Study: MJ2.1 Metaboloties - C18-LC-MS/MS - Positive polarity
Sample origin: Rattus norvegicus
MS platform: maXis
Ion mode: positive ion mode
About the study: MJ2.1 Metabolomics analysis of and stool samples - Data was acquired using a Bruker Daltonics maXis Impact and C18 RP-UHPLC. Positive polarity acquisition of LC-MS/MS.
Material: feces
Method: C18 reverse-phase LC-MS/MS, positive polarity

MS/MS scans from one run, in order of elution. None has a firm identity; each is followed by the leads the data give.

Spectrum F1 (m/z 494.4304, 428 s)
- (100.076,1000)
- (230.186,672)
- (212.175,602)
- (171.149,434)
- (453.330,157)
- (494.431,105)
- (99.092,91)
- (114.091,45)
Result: C29H56N3O3+; most likely C29H55N3O3 as [M+H]+. No structure assigned.
Peak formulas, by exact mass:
  m/z 99.092 C5H11N2+
  m/z 100.076 C5H10NO+
  m/z 114.091 C6H12NO+
  m/z 171.149 C9H19N2O+
  m/z 212.175 C11H22N3O+
  m/z 230.186 C11H24N3O2+
  m/z 494.431 precursor

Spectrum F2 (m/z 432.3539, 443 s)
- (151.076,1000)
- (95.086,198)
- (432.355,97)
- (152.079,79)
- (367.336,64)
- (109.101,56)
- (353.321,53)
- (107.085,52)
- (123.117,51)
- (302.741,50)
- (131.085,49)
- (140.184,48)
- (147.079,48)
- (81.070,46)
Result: Ion formula probably C28H47O3+. The selected precursor is its M+1 isotope peak.

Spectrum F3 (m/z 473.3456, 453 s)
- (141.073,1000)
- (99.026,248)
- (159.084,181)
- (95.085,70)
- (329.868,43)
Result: Ranked ion formulas (unconfirmed): C30H49O2S+, score 0.08. Low-mass fragments fit 95.085 C7H11+.
